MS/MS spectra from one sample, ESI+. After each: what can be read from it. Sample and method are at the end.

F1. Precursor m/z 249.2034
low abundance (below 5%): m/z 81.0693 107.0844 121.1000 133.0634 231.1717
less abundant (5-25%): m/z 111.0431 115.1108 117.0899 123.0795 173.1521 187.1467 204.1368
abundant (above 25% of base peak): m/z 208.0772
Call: Best ion formula, uncertain: C13H29O4+. A better scan would help confirm this. Much of the strong signal is not assigned to this ion. Retention 226 s.

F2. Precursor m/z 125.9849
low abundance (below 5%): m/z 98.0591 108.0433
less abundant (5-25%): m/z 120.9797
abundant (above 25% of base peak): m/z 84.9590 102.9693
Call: Likely calcium adduct ion: CaC3H4NO2+. (p = 0.65). Retention 227 s.

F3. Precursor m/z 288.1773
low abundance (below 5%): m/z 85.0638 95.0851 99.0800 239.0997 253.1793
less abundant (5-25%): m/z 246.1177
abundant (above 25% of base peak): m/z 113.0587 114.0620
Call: Best ion formula, uncertain: C14H26NO5+. (p = 0.74). Retention 233 s.
Peaks:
- 113.0587 = C6H9O2+

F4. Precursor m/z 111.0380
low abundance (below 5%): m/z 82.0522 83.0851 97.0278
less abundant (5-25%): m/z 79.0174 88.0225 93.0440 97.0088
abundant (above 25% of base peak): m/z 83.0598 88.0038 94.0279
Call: No confident formula. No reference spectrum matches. Retention 234 s.

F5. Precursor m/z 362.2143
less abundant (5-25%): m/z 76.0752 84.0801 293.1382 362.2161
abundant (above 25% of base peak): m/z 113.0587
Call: Ion C17H32NO7+, likely [M+NH4]+ of C17H28O7; structure open. A better scan would help confirm this. (p = 0.93). Retention 237 s.
Peaks:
- 362.2161 = C17H32NO7+ (precursor)
- 113.0587 = C6H9O2+

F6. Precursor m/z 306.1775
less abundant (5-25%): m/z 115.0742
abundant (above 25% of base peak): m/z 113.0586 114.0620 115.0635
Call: Small ions: 115.0742 C6H11O2+, 113.0586 C6H9O2+. No confident formula. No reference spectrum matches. Retention 237 s.

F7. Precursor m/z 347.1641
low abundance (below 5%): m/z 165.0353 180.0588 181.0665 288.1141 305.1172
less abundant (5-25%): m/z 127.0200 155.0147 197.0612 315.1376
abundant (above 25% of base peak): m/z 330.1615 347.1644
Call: Neutral losses: CH4O to 315.1376. Ranked ion formulas (unconfirmed): C20H27O3S+ 0.37. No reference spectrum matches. Retention 238 s.

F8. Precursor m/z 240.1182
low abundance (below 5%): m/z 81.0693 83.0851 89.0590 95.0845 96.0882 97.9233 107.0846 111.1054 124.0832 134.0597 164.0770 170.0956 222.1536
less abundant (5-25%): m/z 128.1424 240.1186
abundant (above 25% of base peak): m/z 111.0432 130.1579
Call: Best ion formula, uncertain: C10H19NNaO4+. A better scan would help confirm this. Retention 240 s.

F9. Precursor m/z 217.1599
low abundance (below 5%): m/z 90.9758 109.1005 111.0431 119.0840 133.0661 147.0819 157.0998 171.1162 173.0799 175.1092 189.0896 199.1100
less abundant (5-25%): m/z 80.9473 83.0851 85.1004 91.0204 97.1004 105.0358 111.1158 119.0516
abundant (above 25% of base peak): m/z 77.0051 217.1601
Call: Ion C12H25OS+, likely [M+H]+ of C12H24OS; structure open. A better scan would help confirm this. (p = 0.85). Retention 243 s.
Peaks:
- 217.1601 = C12H25OS+ (precursor)
- 147.0819 = C7H15OS+ (loss of C5H10)
- 133.0661 = C6H13OS+ (loss of C6H12)
- 119.0516 = C5H11OS+ (loss of C7H14)
- 111.1158 = C8H15+
- 109.1005 = C8H13+
- 105.0358 = C4H9OS+
- 97.1004 = C7H13+
- 91.0204 = C3H7OS+
- 85.1004 = C6H13+
- 83.0851 = C6H11+
- 77.0051 = C2H5OS+

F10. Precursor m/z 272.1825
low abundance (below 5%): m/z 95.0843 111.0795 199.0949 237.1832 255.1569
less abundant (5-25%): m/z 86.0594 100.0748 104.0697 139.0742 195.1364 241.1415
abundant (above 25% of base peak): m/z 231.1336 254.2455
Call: Composition C14H26NO4+; not identified further. A better scan would help confirm this. Much of the strong signal is not assigned to this ion. Retention 246 s.

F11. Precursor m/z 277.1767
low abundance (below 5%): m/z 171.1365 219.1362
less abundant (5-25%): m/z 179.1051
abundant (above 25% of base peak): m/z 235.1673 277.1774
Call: Ion C17H25O3+, likely [M+H]+ of C17H24O3; structure open. (p = 0.74). Retention 246 s.
Structure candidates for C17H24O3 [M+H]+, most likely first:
- (3,6-ditert-butyl-2-formylphenyl) acetate, CC(=O)Oc1c(C(C)(C)C)ccc(C(C)(C)C)c1C=O, p=0.09
- (2,6-ditert-butyl-4-formylphenyl) acetate, CC(=O)Oc1c(C(C)(C)C)cc(C=O)cc1C(C)(C)C, p=0.04
- CC(=O)OC=C1C=C(C(C)(C)C)C(=O)C(C(C)(C)C)=C1, p=0.03
- something else, p=0.84
Peaks:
- 277.1774 = C17H25O3+ (precursor)
- 235.1673 = C15H23O2+ (loss of C2H2O)
- 179.1051 = C11H15O2+ (loss of C6H10O)

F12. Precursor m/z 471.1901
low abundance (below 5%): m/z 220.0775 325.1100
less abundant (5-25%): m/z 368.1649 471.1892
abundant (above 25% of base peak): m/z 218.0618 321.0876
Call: Ion C25H31N2O5S+, likely [M+H]+ of C25H30N2O5S; structure open. Class: Carboxylic acids and derivatives. (p = 0.84). Retention 247 s.
Peaks:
- 471.1892 = C25H31N2O5S+ (precursor)
- 368.1649 = C22H26NO2S+
- 321.0876 = C15H17N2O4S+
- 218.0618 = C12H12NOS+

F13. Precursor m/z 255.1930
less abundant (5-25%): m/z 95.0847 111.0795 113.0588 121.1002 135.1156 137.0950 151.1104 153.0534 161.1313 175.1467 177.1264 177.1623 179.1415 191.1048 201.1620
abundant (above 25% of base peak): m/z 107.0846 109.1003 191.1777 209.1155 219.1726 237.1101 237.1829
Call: Composition C15H27O3+; not identified further. (p = 1.00). Retention 250 s.
Peaks:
- 237.1829 = C15H25O2+ (loss of H2O)
- 219.1726 = C15H23O+ (loss of 2 H2O)
- 201.1620 = C15H21+ (loss of 3 H2O)
- 191.1777 = C14H23+ (loss of CH2O2 + H2O)
- 179.1415 = C12H19O+ (loss of C3H8O2)
- 177.1623 = C13H21+ (loss of C2H6O3)
- 177.1264 = C12H17O+ (loss of C3H10O2)
- 175.1467 = C13H19+ (loss of C2H8O3)
- 161.1313 = C12H17+ (loss of C3H10O3)
- 151.1104 = C10H15O+
- 137.0950 = C9H13O+
- 135.1156 = C10H15+
- 121.1002 = C9H13+
- 113.0588 = C6H9O2+
- 111.0795 = C7H11O+
- 109.1003 = C8H13+
- 107.0846 = C8H11+
- 95.0847 = C7H11+

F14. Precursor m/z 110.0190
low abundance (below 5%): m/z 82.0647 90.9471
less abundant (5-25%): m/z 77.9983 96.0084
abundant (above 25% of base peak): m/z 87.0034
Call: Likely magnesium adduct ion: MgC2H4N3O+. A better scan would help confirm this. (p = 0.90). Retention 250 s.

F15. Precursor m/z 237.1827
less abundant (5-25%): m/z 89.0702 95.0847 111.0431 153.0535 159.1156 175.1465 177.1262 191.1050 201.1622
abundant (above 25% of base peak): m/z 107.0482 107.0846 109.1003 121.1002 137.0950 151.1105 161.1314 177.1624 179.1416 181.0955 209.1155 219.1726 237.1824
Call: Ion C15H25O2+, likely [M+H]+ of C15H24O2; structure open. (p = 0.80). Retention 251 s.
Peaks:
- 237.1824 = C15H25O2+ (precursor)
- 219.1726 = C15H23O+ (loss of H2O)
- 201.1622 = C15H21+ (loss of 2 H2O)
- 179.1416 = C12H19O+ (loss of C3H6O)
- 177.1624 = C13H21+ (loss of C2H4O2)
- 177.1262 = C12H17O+ (loss of C3H8O)
- 175.1465 = C13H19+ (loss of C2H6O2)
- 161.1314 = C12H17+ (loss of C3H8O2)
- 159.1156 = C12H15+ (loss of C3H10O2)
- 151.1105 = C10H15O+ (loss of C5H10O)
- 137.0950 = C9H13O+
- 121.1002 = C9H13+
- 111.0431 = C6H7O2+
- 109.1003 = C8H13+
- 107.0846 = C8H11+
- 107.0482 = C7H7O+
- 95.0847 = C7H11+

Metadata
Organism: Homo sapiens
Instrument: Q Exactive
Preparation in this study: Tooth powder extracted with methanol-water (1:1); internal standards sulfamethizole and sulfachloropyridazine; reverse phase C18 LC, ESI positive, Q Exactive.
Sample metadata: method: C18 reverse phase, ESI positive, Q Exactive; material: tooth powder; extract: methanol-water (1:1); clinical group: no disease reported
Dataset: phase2 1000 teeth
Accession: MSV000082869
